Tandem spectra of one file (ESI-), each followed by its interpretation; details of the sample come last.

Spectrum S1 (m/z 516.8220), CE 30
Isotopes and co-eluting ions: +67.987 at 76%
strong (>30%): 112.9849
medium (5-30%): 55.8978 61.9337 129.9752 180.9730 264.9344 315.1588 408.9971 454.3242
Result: Likely inorganic or metal-containing ion. RT 37.2 min.

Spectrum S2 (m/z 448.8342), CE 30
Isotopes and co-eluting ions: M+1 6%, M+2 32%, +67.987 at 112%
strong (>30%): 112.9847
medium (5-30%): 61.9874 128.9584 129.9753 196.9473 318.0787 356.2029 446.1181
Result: Likely inorganic or metal-containing ion. RT 37.2 min.

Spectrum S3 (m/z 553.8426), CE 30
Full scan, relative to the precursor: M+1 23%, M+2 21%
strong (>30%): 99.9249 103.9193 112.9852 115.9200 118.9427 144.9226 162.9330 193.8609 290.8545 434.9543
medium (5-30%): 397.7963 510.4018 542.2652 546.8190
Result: Likely inorganic or metal-containing ion. RT 37.7 min.

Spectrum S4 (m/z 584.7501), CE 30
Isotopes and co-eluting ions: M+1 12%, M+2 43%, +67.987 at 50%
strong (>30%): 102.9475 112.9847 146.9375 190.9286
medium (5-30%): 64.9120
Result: Likely inorganic or metal-containing ion. RT 37.8 min.

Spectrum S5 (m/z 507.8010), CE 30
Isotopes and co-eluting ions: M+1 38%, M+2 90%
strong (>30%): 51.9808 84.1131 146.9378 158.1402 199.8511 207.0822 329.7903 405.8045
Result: Likely inorganic or metal-containing ion. RT 37.8 min.

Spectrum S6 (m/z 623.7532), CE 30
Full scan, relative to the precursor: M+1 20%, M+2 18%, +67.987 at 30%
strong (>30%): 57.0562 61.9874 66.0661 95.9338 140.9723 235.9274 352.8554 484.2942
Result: Likely inorganic or metal-containing ion. RT 37.8 min.

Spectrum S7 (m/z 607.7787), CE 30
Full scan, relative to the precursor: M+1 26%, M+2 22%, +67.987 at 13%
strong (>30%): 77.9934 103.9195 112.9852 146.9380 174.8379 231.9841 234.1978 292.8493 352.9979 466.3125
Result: Likely inorganic or metal-containing ion. RT 37.8 min.

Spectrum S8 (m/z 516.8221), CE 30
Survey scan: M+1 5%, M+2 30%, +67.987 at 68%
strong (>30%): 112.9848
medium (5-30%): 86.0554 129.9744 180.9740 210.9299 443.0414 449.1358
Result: Likely inorganic or metal-containing ion. RT 37.9 min.

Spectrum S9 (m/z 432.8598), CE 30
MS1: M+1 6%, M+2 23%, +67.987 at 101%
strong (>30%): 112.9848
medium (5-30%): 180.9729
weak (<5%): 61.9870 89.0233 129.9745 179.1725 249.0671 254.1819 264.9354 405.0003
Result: Likely inorganic or metal-containing ion. RT 38.0 min.

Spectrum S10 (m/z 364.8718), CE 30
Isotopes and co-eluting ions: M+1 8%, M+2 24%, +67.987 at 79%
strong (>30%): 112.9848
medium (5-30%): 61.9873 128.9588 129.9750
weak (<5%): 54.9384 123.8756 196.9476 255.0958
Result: Likely inorganic or metal-containing ion. RT 38.5 min.

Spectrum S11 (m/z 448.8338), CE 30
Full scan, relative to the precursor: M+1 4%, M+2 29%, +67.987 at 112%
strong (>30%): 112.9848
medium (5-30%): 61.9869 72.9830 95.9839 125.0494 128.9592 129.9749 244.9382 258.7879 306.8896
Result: Likely inorganic or metal-containing ion. RT 38.6 min.

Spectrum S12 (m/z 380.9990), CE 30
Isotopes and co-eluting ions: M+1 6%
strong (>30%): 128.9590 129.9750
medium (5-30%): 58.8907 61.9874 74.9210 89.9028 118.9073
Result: Likely inorganic or metal-containing ion. RT 38.8 min.

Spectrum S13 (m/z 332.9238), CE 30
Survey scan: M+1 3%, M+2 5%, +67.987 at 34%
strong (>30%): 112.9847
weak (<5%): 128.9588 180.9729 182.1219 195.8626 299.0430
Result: Likely inorganic or metal-containing ion. RT 39.2 min.

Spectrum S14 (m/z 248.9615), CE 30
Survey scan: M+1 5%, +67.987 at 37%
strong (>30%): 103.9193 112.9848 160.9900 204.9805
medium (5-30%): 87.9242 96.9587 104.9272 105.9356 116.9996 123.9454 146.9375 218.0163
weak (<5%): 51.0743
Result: Likely inorganic or metal-containing ion. RT 39.4 min.

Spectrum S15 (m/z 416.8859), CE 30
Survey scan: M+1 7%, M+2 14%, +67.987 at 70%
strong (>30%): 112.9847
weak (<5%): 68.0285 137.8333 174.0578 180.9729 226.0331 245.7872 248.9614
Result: Likely salt cluster ion: C6H6O12Na3K2-. RT 39.4 min.

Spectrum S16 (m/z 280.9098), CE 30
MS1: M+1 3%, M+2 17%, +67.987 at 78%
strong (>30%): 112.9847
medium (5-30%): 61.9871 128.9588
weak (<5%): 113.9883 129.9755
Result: Likely inorganic or metal-containing ion. RT 39.5 min.

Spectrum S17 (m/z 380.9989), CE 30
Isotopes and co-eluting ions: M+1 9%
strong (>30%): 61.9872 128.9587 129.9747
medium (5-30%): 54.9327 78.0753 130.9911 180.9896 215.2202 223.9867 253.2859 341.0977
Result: Likely inorganic or metal-containing ion. RT 39.7 min.

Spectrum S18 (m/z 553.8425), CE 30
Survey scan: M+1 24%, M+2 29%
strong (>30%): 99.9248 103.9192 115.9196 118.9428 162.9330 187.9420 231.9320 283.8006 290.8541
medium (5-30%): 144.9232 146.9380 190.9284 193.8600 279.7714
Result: Likely inorganic or metal-containing ion. RT 39.8 min.

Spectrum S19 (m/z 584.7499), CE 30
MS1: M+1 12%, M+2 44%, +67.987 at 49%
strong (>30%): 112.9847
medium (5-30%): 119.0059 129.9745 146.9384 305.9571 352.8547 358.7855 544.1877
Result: Likely inorganic or metal-containing ion. RT 39.8 min.

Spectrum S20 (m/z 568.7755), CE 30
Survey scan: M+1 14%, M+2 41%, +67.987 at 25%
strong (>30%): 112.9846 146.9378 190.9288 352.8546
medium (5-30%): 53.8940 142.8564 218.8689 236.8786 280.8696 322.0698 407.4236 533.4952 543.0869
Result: Likely inorganic or metal-containing ion. RT 40.0 min.

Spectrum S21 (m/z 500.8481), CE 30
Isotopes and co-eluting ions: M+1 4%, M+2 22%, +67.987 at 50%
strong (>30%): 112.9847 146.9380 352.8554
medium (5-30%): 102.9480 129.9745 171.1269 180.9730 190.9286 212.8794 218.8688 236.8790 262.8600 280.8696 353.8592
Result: Likely inorganic or metal-containing ion. RT 40.2 min.

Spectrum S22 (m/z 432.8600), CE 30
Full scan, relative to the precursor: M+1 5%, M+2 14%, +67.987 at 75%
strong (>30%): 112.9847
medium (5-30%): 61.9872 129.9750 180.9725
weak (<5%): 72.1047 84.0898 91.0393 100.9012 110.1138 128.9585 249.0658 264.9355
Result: Likely inorganic or metal-containing ion. RT 40.3 min.

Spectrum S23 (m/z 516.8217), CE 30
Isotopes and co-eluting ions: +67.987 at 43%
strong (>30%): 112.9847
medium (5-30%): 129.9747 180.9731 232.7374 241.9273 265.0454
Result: Likely inorganic or metal-containing ion. RT 40.5 min.

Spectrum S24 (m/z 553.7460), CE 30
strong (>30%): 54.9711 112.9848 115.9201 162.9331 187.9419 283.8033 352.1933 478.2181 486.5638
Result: Likely inorganic or metal-containing ion. The spectrum may be mixed. RT 40.6 min.

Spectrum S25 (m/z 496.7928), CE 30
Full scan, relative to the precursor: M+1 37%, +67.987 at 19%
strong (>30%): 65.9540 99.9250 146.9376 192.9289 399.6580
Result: Likely inorganic or metal-containing ion. RT 40.6 min.

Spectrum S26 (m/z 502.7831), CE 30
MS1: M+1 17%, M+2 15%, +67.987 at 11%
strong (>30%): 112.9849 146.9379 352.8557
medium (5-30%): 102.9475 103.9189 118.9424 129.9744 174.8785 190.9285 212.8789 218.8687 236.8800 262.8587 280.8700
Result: Likely inorganic or metal-containing ion. RT 40.9 min.

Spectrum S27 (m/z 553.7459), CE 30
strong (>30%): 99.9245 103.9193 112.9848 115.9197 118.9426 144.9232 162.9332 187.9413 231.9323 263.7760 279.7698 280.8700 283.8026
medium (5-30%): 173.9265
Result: Likely inorganic or metal-containing ion. The spectrum may be mixed. RT 41.3 min.

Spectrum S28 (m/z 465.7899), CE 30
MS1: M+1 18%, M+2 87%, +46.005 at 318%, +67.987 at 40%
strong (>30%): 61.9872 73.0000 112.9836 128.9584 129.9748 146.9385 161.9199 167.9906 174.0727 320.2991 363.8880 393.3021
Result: Likely inorganic or metal-containing ion. RT 41.3 min.

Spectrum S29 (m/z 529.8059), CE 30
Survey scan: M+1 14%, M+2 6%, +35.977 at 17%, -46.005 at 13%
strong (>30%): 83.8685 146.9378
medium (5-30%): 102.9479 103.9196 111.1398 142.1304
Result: Likely inorganic or metal-containing ion. RT 41.3 min.

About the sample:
Species named by the depositors: Reticulitermes speratus
Acquired on: Q Exactive
Sample: organism: Reticulitermes speratus; tissue: Queen food; isolate: QF_MT548
